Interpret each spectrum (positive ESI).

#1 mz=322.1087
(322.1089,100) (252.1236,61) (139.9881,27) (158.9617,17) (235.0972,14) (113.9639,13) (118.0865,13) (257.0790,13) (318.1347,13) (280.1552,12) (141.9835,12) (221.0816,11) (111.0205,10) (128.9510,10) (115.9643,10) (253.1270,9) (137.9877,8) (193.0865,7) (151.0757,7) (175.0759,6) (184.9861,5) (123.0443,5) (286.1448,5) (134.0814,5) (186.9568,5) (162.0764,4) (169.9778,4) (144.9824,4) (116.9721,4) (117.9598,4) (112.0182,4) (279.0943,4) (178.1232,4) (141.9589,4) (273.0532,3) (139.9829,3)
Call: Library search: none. No formula scored well. Fragments with one fitting formula: 134.0814 C5H12NO3+, 123.0443 C7H7O2+, 118.0865 C5H12NO2+.

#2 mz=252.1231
(252.1230,100) [C13H18NO4+ (precursor)] (221.0810,25) [C12H13O4+ (loss of CH5N)] (235.0966,21) [C13H15O4+ (loss of NH3)] (139.9878,19) (158.9613,13) (173.0598,13) [C11H9O2+ (loss of C2H9NO2)] (151.0753,12) [C9H11O2+] (193.0860,12) [C11H13O3+ (loss of C2H5NO)] (113.9636,11) (118.0862,11) [C5H12NO2+] (140.0681,10) (175.0754,9) [C11H11O2+ (loss of C2H7NO2)] (189.0910,9) [C12H13O2+ (loss of CH5NO2)] (201.0911,9) (137.9874,8) (141.9832,8) (111.0202,7) (123.0440,7) [C7H7O2+] (231.1017,7) (162.0761,7) [C6H12NO4+ (loss of C7H6)] (135.0440,6) [C8H7O2+] (115.9640,6) (128.9507,6) (141.9585,5) (184.9856,4) (186.9563,4) (134.0811,4) [C5H12NO3+] (185.0598,4) [C12H9O2+ (loss of CH9NO2)] (233.0809,4) (236.1677,3) (222.0844,3) (236.1000,3) (112.0179,3) (115.0542,3) [C9H7+] (117.9595,3) (249.1121,3)
Call: Ion formula probably C13H18NO4+. Estimated probability 0.78.

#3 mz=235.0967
(43.0179,100) [C2H3O+] (73.0283,94) [C3H5O2+] (123.0443,72) [C7H7O2+] (151.0758,71) [C9H11O2+ (loss of C4H4O2)] (57.0699,60) [C4H9+] (179.1071,47) [C11H15O2+ (loss of C2O2)] (119.0859,44) [C9H11+] (74.0318,38) (123.0817,29) (162.9439,28) (91.0547,27) [C7H7+] (71.0492,26) [C4H7O+] (228.7814,25)
Call: Likely formula C13H14O4 ([M+H]+, ion C13H15O4+). Estimated probability 0.80.
Possible structures for C13H14O4 [M+H]+ (probability): 0.15 4-Allyl-1,2-diacetoxybenzene, C=CCc1ccc(OC(C)=O)c(OC(C)=O)c1 | 0.85 not listed

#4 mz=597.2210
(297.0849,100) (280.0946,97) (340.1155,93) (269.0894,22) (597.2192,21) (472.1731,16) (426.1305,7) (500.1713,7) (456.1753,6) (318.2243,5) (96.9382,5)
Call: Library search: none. Ranked ion formulas (unconfirmed): C32H32F3N2O6+ (score 0.90, explains 96%); C32H34N2NaO8+ (score 0.10, explains 91%). Top candidate: [M+H]+ of C32H31F3N2O6. Assuming C32H32F3N2O6+: peaks explained: 456.1753 C29H24F2NO2+, 426.1305 C24H19F3NO3+, 340.1155 C17H17F3NO3+, 297.0849 C14H12F3N2O2+, 280.0946 C15H13F3NO+, 269.0894 C13H12F3N2O+.

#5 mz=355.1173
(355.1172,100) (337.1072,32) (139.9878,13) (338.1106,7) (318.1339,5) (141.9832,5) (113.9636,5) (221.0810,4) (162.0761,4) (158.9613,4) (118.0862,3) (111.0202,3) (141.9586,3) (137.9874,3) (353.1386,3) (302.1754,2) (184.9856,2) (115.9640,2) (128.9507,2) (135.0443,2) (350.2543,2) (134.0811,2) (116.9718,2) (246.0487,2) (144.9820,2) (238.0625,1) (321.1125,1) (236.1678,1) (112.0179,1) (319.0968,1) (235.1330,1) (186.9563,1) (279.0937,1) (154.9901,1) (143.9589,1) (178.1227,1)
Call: Composition C20H19O6+; not identified further. A better scan would help confirm this.

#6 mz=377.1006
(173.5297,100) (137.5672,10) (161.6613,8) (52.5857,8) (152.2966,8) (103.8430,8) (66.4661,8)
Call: Composition C20H18NaO6+; not identified further. Another ion of the same compound would help confirm this. Some main peaks are unassigned, so the spectrum may be mixed.

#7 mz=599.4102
(165.0910,100) [C10H13O2+] (233.1540,97) [C15H21O2+] (121.1010,86) [C9H13+] (221.1541,78) [C14H21O2+] (107.0853,62) [C8H11+] (157.1011,58) [C12H13+] (119.0853,57) [C9H11+] (145.1011,51) [C11H13+] (171.1169,49) [C13H15+] (133.1010,45) [C10H13+] (203.1430,42) [C14H19O+] (151.0752,42) [C9H11O2+] (159.1168,38) [C12H15+] (143.0855,38) [C11H11+] (93.0697,37) [C7H9+] (197.1326,37) [C15H17+] (167.1067,37) [C10H15O2+] (207.1385,36) [C13H19O2+] (507.3474,34) [C33H47O4+ (loss of C7H8)] (183.1169,34) [C14H15+] (147.0803,32) [C10H11O+] (209.1325,32) [C16H17+] (81.0697,31) [C6H9+] (161.0961,30) [C11H13O+] (173.1326,30) [C13H17+] (169.1013,29) [C13H13+] (105.0697,29) [C8H9+] (135.0803,28) [C9H11O+] (149.0960,28) [C10H13O+] (131.0854,27) [C10H11+] (109.1009,27) [C8H13+] (123.0803,27) [C8H11O+] (189.1275,25) [C13H17O+] (95.0853,25) [C7H11+] (185.1327,24) [C14H17+] (95.0490,24) [C6H7O+]
Call: Ion formula probably C40H55O4+. Estimated probability 0.79.

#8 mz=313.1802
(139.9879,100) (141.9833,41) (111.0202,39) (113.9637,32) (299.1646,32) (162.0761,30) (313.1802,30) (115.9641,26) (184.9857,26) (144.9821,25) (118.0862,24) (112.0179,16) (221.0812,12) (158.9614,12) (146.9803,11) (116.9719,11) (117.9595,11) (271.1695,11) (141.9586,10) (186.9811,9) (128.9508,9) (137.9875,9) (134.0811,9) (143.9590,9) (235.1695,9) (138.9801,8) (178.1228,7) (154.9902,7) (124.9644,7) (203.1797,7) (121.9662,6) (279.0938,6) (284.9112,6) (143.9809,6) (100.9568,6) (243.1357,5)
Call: Composition C20H25O3+; not identified further. A better scan would help confirm this. Some main peaks are unassigned, so the spectrum may be mixed.

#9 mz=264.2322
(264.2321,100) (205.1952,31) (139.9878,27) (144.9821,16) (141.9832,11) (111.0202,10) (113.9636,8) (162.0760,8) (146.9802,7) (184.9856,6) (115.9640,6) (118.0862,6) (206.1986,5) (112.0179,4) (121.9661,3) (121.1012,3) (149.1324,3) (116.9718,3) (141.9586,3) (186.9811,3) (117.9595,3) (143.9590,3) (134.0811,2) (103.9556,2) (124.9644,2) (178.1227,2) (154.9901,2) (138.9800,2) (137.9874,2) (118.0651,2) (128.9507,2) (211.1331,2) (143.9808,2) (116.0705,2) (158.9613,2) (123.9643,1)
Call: Composition C17H30NO+; not identified further. A better scan would help confirm this.

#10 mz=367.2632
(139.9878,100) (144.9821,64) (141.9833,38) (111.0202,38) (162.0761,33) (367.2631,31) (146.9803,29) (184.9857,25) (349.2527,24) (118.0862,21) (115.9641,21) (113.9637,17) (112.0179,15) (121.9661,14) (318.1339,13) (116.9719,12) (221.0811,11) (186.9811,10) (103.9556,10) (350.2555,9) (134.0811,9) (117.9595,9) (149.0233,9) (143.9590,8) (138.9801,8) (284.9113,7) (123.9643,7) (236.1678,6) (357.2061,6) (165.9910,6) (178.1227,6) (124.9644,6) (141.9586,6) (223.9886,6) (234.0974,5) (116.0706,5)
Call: Ion formula probably C25H35O2+. Another ion of the same compound would help confirm this. Some main peaks are unassigned, so the spectrum may be mixed.

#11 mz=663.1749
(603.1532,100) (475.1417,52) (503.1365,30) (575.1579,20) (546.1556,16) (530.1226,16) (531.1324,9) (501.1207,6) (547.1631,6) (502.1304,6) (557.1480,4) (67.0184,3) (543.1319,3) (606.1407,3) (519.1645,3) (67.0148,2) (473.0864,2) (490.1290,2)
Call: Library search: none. Ranked ion formulas (unconfirmed): C38H28N2NaO8+ (score 0.11, explains 93%). Mass differences fit C2H4O2 to 603.1532.

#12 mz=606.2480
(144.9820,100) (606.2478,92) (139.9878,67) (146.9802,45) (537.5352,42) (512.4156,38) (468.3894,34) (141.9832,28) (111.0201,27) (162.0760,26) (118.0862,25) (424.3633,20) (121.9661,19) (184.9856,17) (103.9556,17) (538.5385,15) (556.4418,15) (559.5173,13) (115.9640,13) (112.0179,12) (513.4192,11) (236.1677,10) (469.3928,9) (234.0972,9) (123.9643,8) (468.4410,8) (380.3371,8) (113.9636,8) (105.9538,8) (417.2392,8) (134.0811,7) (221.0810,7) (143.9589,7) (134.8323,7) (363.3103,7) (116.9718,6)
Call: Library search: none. No formula scored well. Fragments with one fitting formula: 162.0760 C6H12NO4+, 134.0811 C5H12NO3+, 118.0862 C5H12NO2+.

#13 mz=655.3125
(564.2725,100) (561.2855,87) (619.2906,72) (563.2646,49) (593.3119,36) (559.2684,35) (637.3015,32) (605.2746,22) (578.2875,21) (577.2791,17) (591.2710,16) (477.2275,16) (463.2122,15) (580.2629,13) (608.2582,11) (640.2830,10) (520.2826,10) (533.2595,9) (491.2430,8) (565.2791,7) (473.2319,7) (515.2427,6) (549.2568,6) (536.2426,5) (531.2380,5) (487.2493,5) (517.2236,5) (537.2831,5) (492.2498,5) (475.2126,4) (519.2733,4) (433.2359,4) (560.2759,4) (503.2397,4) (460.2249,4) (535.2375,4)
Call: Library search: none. Ranked ion formulas (unconfirmed): C37H43N4O7+ (score 0.09, explains 87%). Mass differences fit 2 H2O to 619.2906.

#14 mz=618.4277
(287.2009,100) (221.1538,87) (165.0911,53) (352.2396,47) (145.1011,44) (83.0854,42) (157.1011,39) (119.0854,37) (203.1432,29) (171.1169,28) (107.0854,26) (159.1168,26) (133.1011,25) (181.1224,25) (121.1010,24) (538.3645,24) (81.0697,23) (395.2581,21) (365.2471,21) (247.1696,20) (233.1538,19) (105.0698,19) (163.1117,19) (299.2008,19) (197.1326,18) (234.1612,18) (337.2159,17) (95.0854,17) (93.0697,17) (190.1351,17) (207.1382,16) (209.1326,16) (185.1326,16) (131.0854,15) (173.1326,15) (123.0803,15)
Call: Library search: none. No formula scored well. Fragments with one fitting formula: 173.1326 C13H17+, 171.1169 C13H15+, 165.0911 C10H13O2+, 163.1117 C11H15O+, 159.1168 C12H15+, 157.1011 C12H13+, 145.1011 C11H13+, 133.1011 C10H13+, 131.0854 C10H11+, 123.0803 C8H11O+, 121.1010 C9H13+, 119.0854 C9H11+, 107.0854 C8H11+, 105.0698 C8H9+, 95.0854 C7H11+, 93.0697 C7H9+, 83.0854 C6H11+, 81.0697 C6H9+.

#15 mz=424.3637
(89.0593,100) (133.0856,41) (71.0852,17) [C5H11+] (57.0696,15) [C4H9+] (85.1006,8) [C6H13+] (239.1487,4) [C10H23O6+] (195.1223,4) [C8H19O5+] (177.1114,4) (73.0644,2)
Call: Tentatively Laureth-5, CCCCCCCCCCCCOCCOCCOCCOCCOCCO or a related isomer (C22H46O6, [M+NH4]+). Class: Organooxygen compounds. Estimated probability 0.68.
Possible structures for C22H46O6 [M+NH4]+ (probability): 0.68 Laureth-5, CCCCCCCCCCCCOCCOCCOCCOCCOCCO | 0.07 CCCCCC(C)CCCCCOCCOCCOCCOCCOCCO | 0.06 CCCCCCCCC(C)CCOCCOCCOCCOCCOCCO | 0.03 CCCCCCC(C)CCCCOCCOCCOCCOCCOCCO | 0.16 not listed
